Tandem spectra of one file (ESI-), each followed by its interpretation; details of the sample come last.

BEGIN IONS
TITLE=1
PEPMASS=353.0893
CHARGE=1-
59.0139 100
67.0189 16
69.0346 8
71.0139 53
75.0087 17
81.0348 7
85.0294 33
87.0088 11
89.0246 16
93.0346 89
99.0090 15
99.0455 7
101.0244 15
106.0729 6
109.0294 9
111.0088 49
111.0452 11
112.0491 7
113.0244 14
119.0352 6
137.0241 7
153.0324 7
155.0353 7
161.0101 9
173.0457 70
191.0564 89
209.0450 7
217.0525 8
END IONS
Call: By mass alone: 173.0457 C7H9O5-, 155.0353 C7H7O4-, 137.0241 C7H5O3-, 119.0352 C4H7O4-, 113.0244 C5H5O3-, 111.0452 C6H7O2-, 111.0088 C5H3O3-, 109.0294 C6H5O2-, 101.0244 C4H5O3-, 99.0455 C5H7O2-, 99.0090 C4H3O3-, 93.0346 C6H5O-, 89.0246 C3H5O3-, 87.0088 C3H3O3-, 85.0294 C4H5O2-, 81.0348 C5H5O-, 75.0087 C2H3O3-, 71.0139 C3H3O2-, 69.0346 C4H5O-, 67.0189 C4H3O-, 59.0139 C2H3O2-. Commonly read as 93.0346 (phenolate), 89.0246 (lactate), though other structures fit. Retention time: 0.5 min. Energy setting: 60.

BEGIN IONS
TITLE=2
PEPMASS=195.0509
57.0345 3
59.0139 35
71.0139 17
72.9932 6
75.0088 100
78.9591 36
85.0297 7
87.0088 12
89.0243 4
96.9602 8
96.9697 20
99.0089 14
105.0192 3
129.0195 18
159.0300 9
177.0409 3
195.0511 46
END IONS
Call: Likely Gluconic acid, O=C(O)C(O)C(O)C(O)C(O)CO or a close isomer (C6H12O7, [M-H]-). Class: Organooxygen compounds. Estimated probability 0.88. Retention time: 0.5 min. Energy setting: 60.
Peaks:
  195.0511: C6H11O7- (precursor)
  159.0300: C6H7O5- (loss of 2 H2O)
  129.0195: C5H5O4- (loss of CH6O3)
  99.0089: C4H3O3- (loss of C2H8O4)
  89.0243: C3H5O3-
  87.0088: C3H3O3-
  85.0297: C4H5O2-
  75.0088: C2H3O3-
  72.9932: C2HO3-
  71.0139: C3H3O2-
  59.0139: C2H3O2-
Possible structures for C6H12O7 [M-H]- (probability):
  Gluconic acid, O=C(O)C(O)C(O)C(O)C(O)CO (0.88)
  something else (0.12)

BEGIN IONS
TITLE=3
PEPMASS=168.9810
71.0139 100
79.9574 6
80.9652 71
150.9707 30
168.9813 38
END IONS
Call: Likely 3-sulfolactic acid, O=C(O)C(O)CS(=O)(=O)O (C3H6O6S, [M-H]-). Estimated probability 0.77. Retention time: 0.5 min. Energy setting: 60.
Peaks:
  168.9813: C3H5O6S- (precursor)
  150.9707: C3H3O5S- (loss of H2O)
  80.9652: HO3S- (loss of C3H4O3)
  71.0139: C3H3O2- (loss of H2O4S)
Possible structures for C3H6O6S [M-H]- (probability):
  3-sulfolactic acid, O=C(O)C(O)CS(=O)(=O)O (0.77)
  something else (0.23)

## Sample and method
Source: Quercus ilex
Acquired on: Thermo Q Exactive Orbitrap
Time: day 12
Material: leaf
Method: negative mode
Treatment: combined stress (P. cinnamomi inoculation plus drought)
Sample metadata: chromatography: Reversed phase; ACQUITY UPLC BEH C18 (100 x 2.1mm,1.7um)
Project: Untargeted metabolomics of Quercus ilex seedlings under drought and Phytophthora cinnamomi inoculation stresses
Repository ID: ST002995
